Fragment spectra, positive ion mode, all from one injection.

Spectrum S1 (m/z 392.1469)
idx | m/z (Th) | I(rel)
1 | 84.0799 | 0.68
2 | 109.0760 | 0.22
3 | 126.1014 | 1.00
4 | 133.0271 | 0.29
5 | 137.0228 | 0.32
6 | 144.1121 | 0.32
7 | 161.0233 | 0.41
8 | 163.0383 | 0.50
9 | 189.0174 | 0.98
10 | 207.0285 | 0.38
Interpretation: Candidate ion formulas, none certain: C18H22N3O7+ 0.61. The first would be C18H21N3O7 as [M+H]+. Assuming C18H22N3O7+: fragment formulas: 207.0285 C10H7O5+, 163.0383 C9H7O3+, 144.1121 C6H14N3O+, 137.0228 C7H5O3+, 133.0271 C8H5O2+, 126.1014 C6H12N3+, 109.0760 C6H9N2+, 84.0799 C5H10N+. RT = 185 s

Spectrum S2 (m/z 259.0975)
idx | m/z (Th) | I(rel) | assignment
1 | 114.0907 | 0.05 | 
2 | 128.0613 | 0.11 | C10H8+•
3 | 141.0685 | 0.02 | 
4 | 142.0776 | 0.04 | 
5 | 143.0855 | 0.20 | C11H11+
6 | 171.0800 | 0.21 | C12H11O+
7 | 213.0908 | 0.19 | 
8 | 231.1031 | 0.03 | 
9 | 241.0854 | 1.00 | C15H13O3+
10 | 259.0959 | 0.72 | C15H15O4+ (precursor)
Interpretation: Likely formula C15H14O4 ([M+H]+, ion C15H15O4+). Estimated probability 0.86. RT = 185 s

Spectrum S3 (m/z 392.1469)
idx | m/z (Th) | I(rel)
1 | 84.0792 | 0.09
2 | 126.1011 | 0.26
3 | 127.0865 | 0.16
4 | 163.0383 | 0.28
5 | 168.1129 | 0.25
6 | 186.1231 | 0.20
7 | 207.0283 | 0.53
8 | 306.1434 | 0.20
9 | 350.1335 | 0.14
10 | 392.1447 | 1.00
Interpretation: Precursor loses C3H2O3 to 306.1434. Candidate ion formulas, none certain: C18H22N3O7+ 0.60. The first would be C18H21N3O7 as [M+H]+. Assuming C18H22N3O7+: fragment formulas: 306.1434 C15H20N3O4+, 207.0283 C10H7O5+, 186.1231 C8H16N3O2+, 163.0383 C9H7O3+, 127.0865 C6H11N2O+, 126.1011 C6H12N3+, 84.0792 C5H10N+. RT = 186 s

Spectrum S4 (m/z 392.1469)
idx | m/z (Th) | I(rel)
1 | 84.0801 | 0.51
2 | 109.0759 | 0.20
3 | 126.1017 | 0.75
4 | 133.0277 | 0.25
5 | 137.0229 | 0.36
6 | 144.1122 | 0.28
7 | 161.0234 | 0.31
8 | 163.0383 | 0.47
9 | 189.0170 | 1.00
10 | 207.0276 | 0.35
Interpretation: Fragments with one fitting formula: 109.0759 C6H9N2+, 84.0801 C5H10N+. Possible markers: 84.0801 (lysine or pipecolate immonium). Candidate ion formulas, none certain: C18H22N3O7+ 0.44. RT = 187 s

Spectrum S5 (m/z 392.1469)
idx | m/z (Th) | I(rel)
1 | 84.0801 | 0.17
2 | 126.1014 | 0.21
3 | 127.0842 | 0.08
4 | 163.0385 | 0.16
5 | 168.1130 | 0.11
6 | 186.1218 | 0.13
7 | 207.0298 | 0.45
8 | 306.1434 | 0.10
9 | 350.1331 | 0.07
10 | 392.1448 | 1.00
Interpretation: Precursor loses C2H2O to 350.1331, C3H2O3 to 306.1434. Fragments with one fitting formula: 126.1014 C6H12N3+, 84.0801 C5H10N+. Possible markers: 84.0801 (lysine or pipecolate immonium). RT = 188 s

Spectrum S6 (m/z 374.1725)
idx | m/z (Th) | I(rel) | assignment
1 | 70.0651 | 0.15 | C4H8N+
2 | 90.0531 | 0.04 | 
3 | 120.0804 | 0.18 | C8H10N+
4 | 132.1007 | 0.08 | C6H14NO2+
5 | 166.0860 | 1.00 | C9H12NO2+
6 | 181.0961 | 0.16 | C9H13N2O2+
7 | 209.0921 | 0.25 | C13H11N3+•
8 | 243.1316 | 0.03 | 
9 | 356.1605 | 0.03 | 
10 | 374.1697 | 0.06 | C19H24N3O5+ (precursor)
Interpretation: Likely formula C19H23N3O5 ([M+H]+, ion C19H24N3O5+). Estimated probability 0.72. RT = 190 s.
Structure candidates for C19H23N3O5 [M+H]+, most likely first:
  O=C1CCC(C(=O)N2CCCC2C(=O)NC(Cc2ccccc2)C(=O)O)N1 (in silico): 0.12
  O=C1CCC(C(=O)NC(Cc2ccccc2)C(=O)N2CCCC2C(=O)O)N1: 0.05
  other: 0.83

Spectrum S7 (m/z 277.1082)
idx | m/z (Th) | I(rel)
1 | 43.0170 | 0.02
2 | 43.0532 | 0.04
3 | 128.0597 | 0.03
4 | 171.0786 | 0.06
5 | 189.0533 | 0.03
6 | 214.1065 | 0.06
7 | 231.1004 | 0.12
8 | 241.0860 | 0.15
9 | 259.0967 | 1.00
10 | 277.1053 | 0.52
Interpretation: Ion formula C15H17O5+; adduct and structure open. A better scan would help confirm this. RT = 191 s

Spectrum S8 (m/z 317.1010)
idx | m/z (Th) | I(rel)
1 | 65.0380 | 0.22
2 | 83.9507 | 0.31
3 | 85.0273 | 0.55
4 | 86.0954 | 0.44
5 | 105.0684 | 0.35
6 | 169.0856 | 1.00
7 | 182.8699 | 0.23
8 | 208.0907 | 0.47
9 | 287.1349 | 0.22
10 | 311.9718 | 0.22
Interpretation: Fragments with one fitting formula: 169.0856 C9H13O3+, 105.0684 C8H9+, 86.0954 C5H12N+, 85.0273 C4H5O2+, 65.0380 C5H5+. Possible markers: 86.0954 (leucine or isoleucine immonium). RT = 191 s

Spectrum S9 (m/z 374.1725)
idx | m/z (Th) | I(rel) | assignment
1 | 70.0634 | 0.13 | 
2 | 120.0795 | 0.12 | C8H10N+
3 | 162.1121 | 0.03 | 
4 | 166.0855 | 1.00 | C9H12NO2+
5 | 181.0974 | 0.20 | 
6 | 190.0861 | 0.04 | 
7 | 209.0918 | 0.27 | C10H13N2O3+
8 | 243.1318 | 0.12 | C11H19N2O4+
9 | 356.1592 | 0.06 | C19H22N3O4+
10 | 356.2578 | 0.03 | 
Interpretation: Likely formula C19H23N3O5 ([M+H]+, ion C19H24N3O5+). Estimated probability 0.72. RT = 191 s.
Structure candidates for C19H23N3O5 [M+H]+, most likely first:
  O=C1CCC(C(=O)N2CCCC2C(=O)NC(Cc2ccccc2)C(=O)O)N1 (in silico): 0.12
  O=C1CCC(C(=O)NC(Cc2ccccc2)C(=O)N2CCCC2C(=O)O)N1: 0.05
  other: 0.83

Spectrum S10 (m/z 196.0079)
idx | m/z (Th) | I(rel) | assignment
1 | 67.0178 | 0.09 | C4H3O+
2 | 80.0461 | 0.11 | 
3 | 122.0050 | 0.76 | C6H4NS+
4 | 123.0128 | 0.36 | C6H5NS+•
5 | 124.0209 | 0.50 | C6H6NS+
6 | 125.9990 | 0.15 | C5H4NOS+
7 | 150.0002 | 0.43 | C7H4NOS+
8 | 152.0160 | 0.43 | C7H6NOS+
9 | 177.9957 | 0.93 | 
10 | 196.0062 | 1.00 | C8H6NO3S+ (precursor)
Interpretation: Ion formula C8H6NO3S+; adduct and structure open. Estimated probability 1.00. RT = 192 s

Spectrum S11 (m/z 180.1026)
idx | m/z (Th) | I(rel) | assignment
1 | 41.0374 | 0.59 | C3H5+
2 | 53.0373 | 0.55 | C4H5+
3 | 55.0526 | 0.64 | 
4 | 65.0382 | 0.93 | C5H5+
5 | 69.0332 | 1.00 | C4H5O+
6 | 79.0536 | 0.40 | C6H7+
7 | 80.0490 | 0.62 | C5H6N+
8 | 82.0650 | 0.43 | C5H8N+
9 | 92.0479 | 0.56 | C6H6N+
10 | 96.0801 | 0.50 | C6H10N+
Interpretation: Likely formula C10H13NO2 ([M+H]+, ion C10H14NO2+). Estimated probability 0.90. RT = 192 s.
Structure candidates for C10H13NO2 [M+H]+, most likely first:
  fusaric acid, CCCCc1ccc(C(=O)O)nc1: 0.25
  other: 0.75

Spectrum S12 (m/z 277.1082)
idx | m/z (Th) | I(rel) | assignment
1 | 143.0844 | 0.06 | C11H11+
2 | 203.1061 | 0.08 | C13H15O2+
3 | 214.1063 | 0.08 | 
4 | 215.1047 | 0.07 | C14H15O2+
5 | 231.0568 | 0.08 | 
6 | 231.0991 | 0.06 | C14H15O3+
7 | 241.0862 | 0.15 | 
8 | 259.0953 | 1.00 | C15H15O4+
9 | 260.1003 | 0.09 | 
10 | 277.1055 | 0.90 | C15H17O5+ (precursor)
Interpretation: Likely formula C15H16O5 ([M+H]+, ion C15H17O5+). A better scan would help confirm this. Estimated probability 0.81. RT = 193 s

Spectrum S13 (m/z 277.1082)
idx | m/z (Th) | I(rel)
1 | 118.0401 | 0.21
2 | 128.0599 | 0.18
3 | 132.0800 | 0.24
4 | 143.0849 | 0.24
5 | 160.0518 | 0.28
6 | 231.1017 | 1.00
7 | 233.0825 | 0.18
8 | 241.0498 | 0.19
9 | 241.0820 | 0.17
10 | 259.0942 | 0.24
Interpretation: Likely formula C15H16O5 ([M+H]+, ion C15H17O5+). RT = 193 s

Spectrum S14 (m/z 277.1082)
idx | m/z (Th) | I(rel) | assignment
1 | 41.0370 | 0.28 | 
2 | 43.0156 | 0.15 | 
3 | 90.0460 | 0.24 | C7H6+•
4 | 103.0547 | 0.24 | 
5 | 118.0431 | 0.35 | 
6 | 119.0475 | 0.27 | C8H7O+
7 | 128.0613 | 0.49 | C10H8+•
8 | 131.0479 | 0.23 | C9H7O+
9 | 141.0700 | 0.50 | 
10 | 160.0513 | 1.00 | C10H8O2+•
Interpretation: Likely formula C15H16O5 ([M+H]+, ion C15H17O5+). Estimated probability 0.79. RT = 193 s.
Structure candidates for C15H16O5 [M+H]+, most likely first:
  7,8-dihydromethysticin, COC1=CC(=O)OC(CCc2ccc3c(c2)OCO3)C1: 0.33
  CC(=O)OC(c1ccccc1)C(O)C1CC=CC(=O)O1: 0.09
  Vernomenin, C=CC12COC(=O)C(=C)C1C(O)C1C(=C)C(=O)OC1C2: 0.03
  other: 0.55

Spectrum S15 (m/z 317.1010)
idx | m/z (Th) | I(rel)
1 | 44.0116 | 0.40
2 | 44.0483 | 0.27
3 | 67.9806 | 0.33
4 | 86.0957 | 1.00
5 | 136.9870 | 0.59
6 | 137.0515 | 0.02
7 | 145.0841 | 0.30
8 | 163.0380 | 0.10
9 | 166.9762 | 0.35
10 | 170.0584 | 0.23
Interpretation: Fragments with one fitting formula: 86.0957 C5H12N+, 44.0483 C2H6N+. Possible markers: 86.0957 (leucine or isoleucine immonium). RT = 193 s

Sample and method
Species: Aspergillus christenseniae
MS platform: 6545 Q-TOF LC/MS
Sample metadata: setting: agar plate screening; strain: IBT 22043; medium: malt extract autolysate agar (Oxoid)
Project: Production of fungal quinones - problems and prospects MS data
